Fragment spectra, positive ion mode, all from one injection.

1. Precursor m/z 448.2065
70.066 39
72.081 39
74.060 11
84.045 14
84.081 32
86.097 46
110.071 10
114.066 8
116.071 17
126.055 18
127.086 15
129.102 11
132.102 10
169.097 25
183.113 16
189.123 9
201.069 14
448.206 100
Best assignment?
By mass alone: 132.102 C6H14NO2+, 129.102 C6H13N2O+, 116.071 C5H10NO2+, 86.097 C5H12N+, 84.081 C5H10N+, 84.045 C4H6NO+, 74.060 C3H8NO+, 72.081 C4H10N+, 70.066 C4H8N+. Commonly read as 86.097 (leucine or isoleucine immonium), 84.081 (lysine or pipecolate immonium), 84.045 (glutamate or glutamine fragment), though other structures fit. Formula candidates: C22H30N3O7+ (score 0.41, explains 100%). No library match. Observed at 0.6 min.

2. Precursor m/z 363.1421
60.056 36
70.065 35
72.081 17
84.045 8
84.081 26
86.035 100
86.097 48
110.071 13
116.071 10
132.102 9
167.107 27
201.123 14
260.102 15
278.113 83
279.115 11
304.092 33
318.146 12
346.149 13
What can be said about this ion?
By mass alone: 116.071 C5H10NO2+, 86.097 C5H12N+, 84.081 C5H10N+, 84.045 C4H6NO+, 72.081 C4H10N+, 70.065 C4H8N+. Commonly read as 86.097 (leucine or isoleucine immonium), 84.081 (lysine or pipecolate immonium), 70.065 (proline immonium), though other structures fit. No confident formula. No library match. Observed at 0.6 min.

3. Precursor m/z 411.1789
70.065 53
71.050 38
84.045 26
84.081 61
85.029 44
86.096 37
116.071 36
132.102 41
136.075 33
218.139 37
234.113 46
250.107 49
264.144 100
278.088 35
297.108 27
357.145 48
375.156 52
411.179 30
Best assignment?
By mass alone: 132.102 C6H14NO2+, 116.071 C5H10NO2+, 86.096 C5H12N+, 85.029 C4H5O2+, 84.081 C5H10N+, 84.045 C4H6NO+, 71.050 C4H7O+, 70.065 C4H8N+. Commonly read as 86.096 (leucine or isoleucine immonium), 84.081 (lysine or pipecolate immonium), 84.045 (glutamate or glutamine fragment), though other structures fit. No confident formula. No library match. Observed at 0.6 min.

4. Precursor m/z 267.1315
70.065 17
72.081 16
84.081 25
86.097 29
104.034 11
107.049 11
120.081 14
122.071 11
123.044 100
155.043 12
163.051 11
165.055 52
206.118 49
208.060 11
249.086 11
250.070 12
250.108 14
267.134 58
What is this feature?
By mass alone: 104.034 C3H6NO3+, 86.097 C5H12N+, 84.081 C5H10N+, 72.081 C4H10N+, 70.065 C4H8N+. Commonly read as 86.097 (leucine or isoleucine immonium), 84.081 (lysine or pipecolate immonium), 70.065 (proline immonium), though other structures fit. No confident formula. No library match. Observed at 0.6 min.

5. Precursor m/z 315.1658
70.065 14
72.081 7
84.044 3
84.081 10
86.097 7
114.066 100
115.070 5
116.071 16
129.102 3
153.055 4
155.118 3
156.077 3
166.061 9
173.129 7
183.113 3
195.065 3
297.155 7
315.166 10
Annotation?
Best ion formula, uncertain: C13H23N4O5+. Another ion of the same compound would help confirm this. Confidence 0.82. Observed at 0.6 min.
Peak formulas, by exact mass: m/z 70.065 C4H8N+ | m/z 72.081 C4H10N+ | m/z 84.081 C5H10N+ | m/z 86.097 C5H12N+ | m/z 114.066 C4H8N3O+ | m/z 166.061 C7H8N3O2+ (loss of C6H15NO3) | m/z 173.129 C8H17N2O2+ (loss of C5H6N2O3) | m/z 297.155 C13H21N4O4+ (loss of H2O) | m/z 315.166 C13H23N4O5+ precursor

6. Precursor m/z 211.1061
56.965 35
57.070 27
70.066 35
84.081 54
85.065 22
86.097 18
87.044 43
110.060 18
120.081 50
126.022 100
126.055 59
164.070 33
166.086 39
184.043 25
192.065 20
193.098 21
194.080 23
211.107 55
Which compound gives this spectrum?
Best ion formula, uncertain: C8H16N2NaO3+. Another ion of the same compound would help confirm this. Confidence 0.63. Observed at 0.6 min.
Peak formulas, by exact mass: m/z 57.070 C4H9+ (loss of C4H7N2NaO3) | m/z 70.066 C4H8N+ (loss of C4H8NNaO3) | m/z 84.081 C5H10N+ (loss of C3H6NNaO3) | m/z 85.065 C5H9O+ (loss of C3H7N2NaO2) | m/z 86.097 C5H12N+ (loss of C3H4NNaO3) | m/z 87.044 C4H7O2+ (loss of C4H9N2NaO) | m/z 110.060 C6H8NO+ (loss of C2H8NNaO2) | m/z 120.081 C8H10N+ (loss of H6NNaO3) | m/z 126.055 C6H8NO2+ (loss of C2H8NNaO) | m/z 211.107 C8H16N2NaO3+ precursor

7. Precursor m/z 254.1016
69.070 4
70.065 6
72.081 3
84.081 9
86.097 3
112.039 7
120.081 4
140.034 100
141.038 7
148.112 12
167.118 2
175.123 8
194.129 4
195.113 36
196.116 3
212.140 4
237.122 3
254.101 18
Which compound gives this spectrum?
Likely formula C12H15NO5 ([M+H]+, ion C12H16NO5+). Confidence 0.86. Observed at 0.7 min.
Peak formulas, by exact mass: m/z 69.070 C5H9+ (loss of C7H7NO5) | m/z 70.065 C4H8N+ (loss of C8H8O5) | m/z 84.081 C5H10N+ (loss of C7H6O5) | m/z 112.039 C5H6NO2+ (loss of C7H10O3) | m/z 140.034 C6H6NO3+ (loss of C6H10O2) | m/z 148.112 C10H14N+ (loss of C2H2O5) | m/z 254.101 C12H16NO5+ precursor

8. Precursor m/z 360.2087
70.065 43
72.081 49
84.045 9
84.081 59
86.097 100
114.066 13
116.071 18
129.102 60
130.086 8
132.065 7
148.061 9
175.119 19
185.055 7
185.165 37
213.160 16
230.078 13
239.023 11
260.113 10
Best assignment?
By mass alone: 132.065 C5H10NO3+, 130.086 C6H12NO2+, 116.071 C5H10NO2+, 86.097 C5H12N+, 84.081 C5H10N+, 84.045 C4H6NO+, 72.081 C4H10N+, 70.065 C4H8N+. Commonly read as 84.081 (lysine or pipecolate immonium), 70.065 (proline immonium), though other structures fit. No confident formula. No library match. Observed at 0.7 min.

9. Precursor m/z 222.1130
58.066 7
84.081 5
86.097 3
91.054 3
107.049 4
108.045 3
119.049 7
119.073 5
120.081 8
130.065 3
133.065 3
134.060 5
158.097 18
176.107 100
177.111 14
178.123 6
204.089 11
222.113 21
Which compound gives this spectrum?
Likely formula C12H15NO3 ([M+H]+, ion C12H16NO3+). Confidence 0.89. Observed at 0.7 min.
Peak formulas, by exact mass: m/z 58.066 C3H8N+ (loss of C9H8O3) | m/z 84.081 C5H10N+ (loss of C7H6O3) | m/z 119.049 C8H7O+ (loss of C4H9NO2) | m/z 120.081 C8H10N+ (loss of C4H6O3) | m/z 134.060 C8H8NO+ (loss of C4H8O2) | m/z 158.097 C11H12N+ (loss of CH2O2 + H2O) | m/z 176.107 C11H14NO+ (loss of CH2O2) | m/z 178.123 C11H16NO+ (loss of CO2) | m/z 222.113 C12H16NO3+ precursor

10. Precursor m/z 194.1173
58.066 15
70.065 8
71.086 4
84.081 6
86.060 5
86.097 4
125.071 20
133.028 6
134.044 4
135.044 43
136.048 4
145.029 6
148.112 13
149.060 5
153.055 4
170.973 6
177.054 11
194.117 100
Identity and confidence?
Likely formula C11H15NO2 ([M+H]+, ion C11H16NO2+). Confidence 0.77. Observed at 0.7 min.
Peak formulas, by exact mass: m/z 58.066 C3H8N+ (loss of C8H8O2) | m/z 70.065 C4H8N+ (loss of C7H8O2) | m/z 71.086 C5H11+ (loss of C6H5NO2) | m/z 84.081 C5H10N+ (loss of C6H6O2) | m/z 86.060 C4H8NO+ (loss of C7H8O) | m/z 86.097 C5H12N+ (loss of C6H4O2) | m/z 135.044 C8H7O2+ (loss of C3H9N) | m/z 148.112 C10H14N+ (loss of CH2O2) | m/z 149.060 C9H9O2+ (loss of C2H7N) | m/z 194.117 C11H16NO2+ precursor

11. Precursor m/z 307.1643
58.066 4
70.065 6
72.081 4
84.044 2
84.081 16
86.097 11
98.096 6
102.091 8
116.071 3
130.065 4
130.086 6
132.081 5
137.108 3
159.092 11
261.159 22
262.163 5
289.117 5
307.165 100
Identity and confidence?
Best ion formula, uncertain: C16H23N2O4+. A better scan would help confirm this. Confidence 0.88. Observed at 0.7 min.
Peak formulas, by exact mass: m/z 58.066 C3H8N+ | m/z 70.065 C4H8N+ | m/z 72.081 C4H10N+ | m/z 84.044 C4H6NO+ | m/z 84.081 C5H10N+ | m/z 86.097 C5H12N+ | m/z 98.096 C6H12N+ | m/z 102.091 C5H12NO+ | m/z 116.071 C5H10NO2+ (loss of C11H13NO2) | m/z 130.065 C9H8N+ (loss of C7H15NO4) | m/z 130.086 C6H12NO2+ (loss of C10H11NO2) | m/z 132.081 C9H10N+ (loss of C7H13NO4) | m/z 137.108 C8H13N2+ (loss of C8H10O4) | m/z 159.092 C10H11N2+ (loss of C6H12O4) | m/z 261.159 C15H21N2O2+ (loss of CH2O2) | m/z 307.165 C16H23N2O4+ precursor

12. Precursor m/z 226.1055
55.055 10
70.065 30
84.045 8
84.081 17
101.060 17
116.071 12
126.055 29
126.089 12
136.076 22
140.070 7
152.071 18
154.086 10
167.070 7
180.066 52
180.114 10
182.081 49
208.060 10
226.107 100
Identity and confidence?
By mass alone: 154.086 C8H12NO2+, 116.071 C5H10NO2+, 84.081 C5H10N+, 84.045 C4H6NO+, 70.065 C4H8N+, 55.055 C4H7+. Commonly read as 84.081 (lysine or pipecolate immonium), 70.065 (proline immonium), though other structures fit. No confident formula. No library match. Observed at 0.7 min.

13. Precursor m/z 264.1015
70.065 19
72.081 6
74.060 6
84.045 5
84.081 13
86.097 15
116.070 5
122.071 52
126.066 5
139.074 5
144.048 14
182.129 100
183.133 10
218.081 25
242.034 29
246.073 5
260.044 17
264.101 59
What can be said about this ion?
By mass alone: 122.071 C6H8N3+, 116.070 C5H10NO2+, 86.097 C5H12N+, 84.081 C5H10N+, 84.045 C4H6NO+, 74.060 C3H8NO+, 72.081 C4H10N+, 70.065 C4H8N+. Commonly read as 70.065 (proline immonium), though other structures fit. Formula candidates: C9H18N3O4S+ (score 0.08, explains 70%). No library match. Observed at 0.7 min.

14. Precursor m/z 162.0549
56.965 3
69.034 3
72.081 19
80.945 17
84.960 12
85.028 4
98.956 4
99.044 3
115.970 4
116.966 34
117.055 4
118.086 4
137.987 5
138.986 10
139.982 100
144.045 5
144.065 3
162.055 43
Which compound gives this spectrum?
Composition C9H8NO2+; not identified further. A better scan would help confirm this. Much of the strong signal is not assigned to this ion. Observed at 0.7 min.

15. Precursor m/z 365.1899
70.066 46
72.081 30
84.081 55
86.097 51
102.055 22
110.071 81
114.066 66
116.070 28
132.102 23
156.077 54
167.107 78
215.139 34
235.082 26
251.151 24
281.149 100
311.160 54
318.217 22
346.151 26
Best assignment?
Likely formula C15H28N2O8 ([M+H]+, ion C15H29N2O8+). A better scan would help confirm this. Confidence 0.73. Observed at 0.7 min.
Peak formulas, by exact mass: m/z 70.066 C4H8N+ | m/z 72.081 C4H10N+ | m/z 84.081 C5H10N+ | m/z 86.097 C5H12N+ | m/z 102.055 C4H8NO2+ | m/z 116.070 C5H10NO2+ | m/z 132.102 C6H14NO2+ | m/z 167.107 C10H15O2+ (loss of C5H14N2O6) | m/z 215.139 C10H19N2O3+ (loss of C5H10O5) | m/z 235.082 C9H15O7+ (loss of C6H14N2O) | m/z 251.151 C14H21NO3+• | m/z 281.149 C14H21N2O4+ (loss of CH8O4) | m/z 311.160 C15H23N2O5+ (loss of 3 H2O)

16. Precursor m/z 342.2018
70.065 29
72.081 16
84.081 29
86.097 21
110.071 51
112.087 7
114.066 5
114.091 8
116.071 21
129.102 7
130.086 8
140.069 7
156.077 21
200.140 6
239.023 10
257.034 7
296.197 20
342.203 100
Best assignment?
Likely formula C16H27N3O5 ([M+H]+, ion C16H28N3O5+). Class: Carboxylic acids and derivatives. A better scan would help confirm this. Confidence 0.85. Observed at 0.7 min.
Peak formulas, by exact mass: m/z 70.065 C4H8N+ | m/z 72.081 C4H10N+ | m/z 84.081 C5H10N+ | m/z 86.097 C5H12N+ | m/z 110.071 C5H8N3+ | m/z 112.087 C5H10N3+ | m/z 114.066 C4H8N3O+ | m/z 114.091 C6H12NO+ | m/z 116.071 C5H10NO2+ | m/z 129.102 C6H13N2O+ | m/z 130.086 C6H12NO2+ | m/z 156.077 C6H10N3O2+ (loss of C10H18O3) | m/z 200.140 C9H18N3O2+ (loss of C7H10O3) | m/z 296.197 C15H26N3O3+ (loss of CH2O2) | m/z 342.203 C16H28N3O5+ precursor
Possible structures for C16H27N3O5 [M+H]+ (probability): 7% CCC(C)C(NC(=O)C1CC(O)CN1C(=O)C1CCCN1)C(=O)O (in silico) | 4% CC(C)CC(NC(=O)C1CC(O)CN1C(=O)C1CCCN1)C(=O)O (in silico) | 89% none of these

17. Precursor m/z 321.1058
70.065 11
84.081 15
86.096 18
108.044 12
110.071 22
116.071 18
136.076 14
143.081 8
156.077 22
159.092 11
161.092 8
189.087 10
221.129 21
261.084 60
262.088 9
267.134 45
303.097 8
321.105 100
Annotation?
Best ion formula, uncertain: C13H18N2NaO6+. Another ion of the same compound would help confirm this. Confidence 0.63. Observed at 0.7 min.
Peak formulas, by exact mass: m/z 70.065 C4H8N+ | m/z 84.081 C5H10N+ | m/z 86.096 C5H12N+ | m/z 108.044 C6H6NO+ | m/z 116.071 C5H10NO2+ | m/z 136.076 C8H10NO+ (loss of C5H8NNaO5) | m/z 143.081 C6H11N2O2+ (loss of C7H7NaO4) | m/z 159.092 C10H11N2+ (loss of C3H7NaO6) | m/z 161.092 C6H13N2O3+ (loss of C7H5NaO3) | m/z 189.087 C7H13N2O4+ (loss of C6H5NaO2) | m/z 261.084 C11H14N2NaO4+ (loss of C2H4O2) | m/z 321.105 C13H18N2NaO6+ precursor

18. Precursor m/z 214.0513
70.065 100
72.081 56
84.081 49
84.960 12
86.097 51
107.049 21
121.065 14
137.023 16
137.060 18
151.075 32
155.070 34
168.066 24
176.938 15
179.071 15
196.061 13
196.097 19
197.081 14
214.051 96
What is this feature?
No confident formula. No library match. Observed at 0.7 min.

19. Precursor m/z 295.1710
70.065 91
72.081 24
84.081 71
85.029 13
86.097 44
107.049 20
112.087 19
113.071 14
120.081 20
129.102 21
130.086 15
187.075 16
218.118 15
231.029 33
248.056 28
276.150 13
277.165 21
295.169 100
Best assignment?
By mass alone: 107.049 C7H7O+, 86.097 C5H12N+, 85.029 C4H5O2+, 84.081 C5H10N+, 72.081 C4H10N+, 70.065 C4H8N+. Commonly read as 86.097 (leucine or isoleucine immonium), 84.081 (lysine or pipecolate immonium), 70.065 (proline immonium), though other structures fit. No confident formula. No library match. Observed at 0.8 min.

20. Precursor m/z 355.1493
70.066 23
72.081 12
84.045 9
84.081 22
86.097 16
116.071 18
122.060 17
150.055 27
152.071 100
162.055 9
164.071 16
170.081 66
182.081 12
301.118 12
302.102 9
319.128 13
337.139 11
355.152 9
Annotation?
Likely formula C16H22N2O7 ([M+H]+, ion C16H23N2O7+). Confidence 0.82. Observed at 0.8 min.
Peak formulas, by exact mass: m/z 70.066 C4H8N+ | m/z 72.081 C4H10N+ | m/z 84.045 C4H6NO+ | m/z 84.081 C5H10N+ | m/z 86.097 C5H12N+ | m/z 116.071 C5H10NO2+ | m/z 122.060 C7H8NO+ | m/z 150.055 C8H8NO2+ | m/z 152.071 C8H10NO2+ | m/z 162.055 C9H8NO2+ (loss of C7H15NO5) | m/z 164.071 C9H10NO2+ (loss of C7H13NO5) | m/z 170.081 C8H12NO3+ (loss of C8H11NO4) | m/z 182.081 C9H12NO3+ (loss of C7H11NO4) | m/z 301.118 C16H17N2O4+ (loss of 3 H2O) | m/z 302.102 C16H16NO5+ (loss of 2 H2O + NH3) | m/z 319.128 C16H19N2O5+ (loss of 2 H2O) | m/z 337.139 C16H21N2O6+ (loss of H2O) | m/z 355.152 C16H23N2O7+ precursor

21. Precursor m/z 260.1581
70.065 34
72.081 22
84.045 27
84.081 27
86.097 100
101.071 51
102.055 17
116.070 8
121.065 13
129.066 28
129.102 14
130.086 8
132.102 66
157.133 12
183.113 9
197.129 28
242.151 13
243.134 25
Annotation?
By mass alone: 86.097 C5H12N+, 72.081 C4H10N+. Commonly read as 86.097 (leucine or isoleucine immonium), though other structures fit. No confident formula. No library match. Observed at 0.8 min.

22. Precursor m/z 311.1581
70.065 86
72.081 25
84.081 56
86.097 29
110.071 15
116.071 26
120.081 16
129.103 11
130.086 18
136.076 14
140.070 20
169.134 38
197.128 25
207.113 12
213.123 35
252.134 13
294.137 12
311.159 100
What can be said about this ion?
Best ion formula, uncertain: C15H23N2O5+. Confidence 0.74. Observed at 0.8 min.
Peak formulas, by exact mass: m/z 70.065 C4H8N+ | m/z 72.081 C4H10N+ | m/z 84.081 C5H10N+ | m/z 86.097 C5H12N+ | m/z 116.071 C5H10NO2+ (loss of C10H13NO3) | m/z 120.081 C8H10N+ (loss of C7H13NO5) | m/z 129.103 C6H13N2O+ (loss of C9H10O4) | m/z 130.086 C6H12NO2+ (loss of C9H11NO3) | m/z 136.076 C8H10NO+ (loss of C7H13NO4) | m/z 140.070 C7H10NO2+ (loss of C8H13NO3) | m/z 169.134 C9H17N2O+ (loss of C6H6O4) | m/z 197.128 C10H17N2O2+ (loss of C5H6O3) | m/z 207.113 C11H15N2O2+ (loss of C4H8O3) | m/z 213.123 C10H17N2O3+ (loss of C5H6O2) | m/z 311.159 C15H23N2O5+ precursor

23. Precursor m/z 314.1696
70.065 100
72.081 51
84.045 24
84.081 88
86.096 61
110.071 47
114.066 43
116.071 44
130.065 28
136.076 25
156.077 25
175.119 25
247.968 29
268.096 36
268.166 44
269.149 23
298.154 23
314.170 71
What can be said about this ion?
Likely formula C14H23N3O5 ([M+H]+, ion C14H24N3O5+). Confidence 0.74. Observed at 0.8 min.
Peak formulas, by exact mass: m/z 70.065 C4H8N+ | m/z 72.081 C4H10N+ | m/z 84.045 C4H6NO+ | m/z 84.081 C5H10N+ | m/z 86.096 C5H12N+ | m/z 110.071 C5H8N3+ | m/z 114.066 C4H8N3O+ | m/z 116.071 C5H10NO2+ (loss of C9H14N2O3) | m/z 130.065 C9H8N+ (loss of C5H16N2O5) | m/z 136.076 C8H10NO+ (loss of C6H14N2O4) | m/z 156.077 C6H10N3O2+ (loss of C8H14O3) | m/z 268.166 C13H22N3O3+ (loss of CH2O2) | m/z 269.149 C13H21N2O4+ (loss of CH3NO) | m/z 298.154 C14H22N2O5+• | m/z 314.170 C14H24N3O5+ precursor

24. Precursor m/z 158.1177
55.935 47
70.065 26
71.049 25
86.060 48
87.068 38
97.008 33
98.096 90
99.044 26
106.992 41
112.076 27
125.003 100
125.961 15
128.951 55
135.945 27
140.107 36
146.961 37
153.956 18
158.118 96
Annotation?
Likely formula C8H15NO2 ([M+H]+, ion C8H16NO2+). Observed at 0.8 min.

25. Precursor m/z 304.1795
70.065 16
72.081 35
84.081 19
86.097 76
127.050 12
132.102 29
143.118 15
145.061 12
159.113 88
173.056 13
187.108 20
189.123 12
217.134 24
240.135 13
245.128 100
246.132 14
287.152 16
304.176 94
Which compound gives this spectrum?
By mass alone: 159.113 C7H15N2O2+, 132.102 C6H14NO2+, 127.050 C5H7N2O2+, 86.097 C5H12N+, 84.081 C5H10N+, 72.081 C4H10N+, 70.065 C4H8N+. Commonly read as 86.097 (leucine or isoleucine immonium), 84.081 (lysine or pipecolate immonium), 70.065 (proline immonium), though other structures fit. No confident formula. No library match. Observed at 0.8 min.

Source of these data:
Source: Mus musculus
MS platform: Q Exactive
Preparation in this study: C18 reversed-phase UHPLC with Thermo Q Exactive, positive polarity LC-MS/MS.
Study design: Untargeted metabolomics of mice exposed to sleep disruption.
Strain: C57BL/6N
Treatment: sleep disruption (group not specified)
Method: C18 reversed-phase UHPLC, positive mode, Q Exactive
Data set: ONR MouseStudy
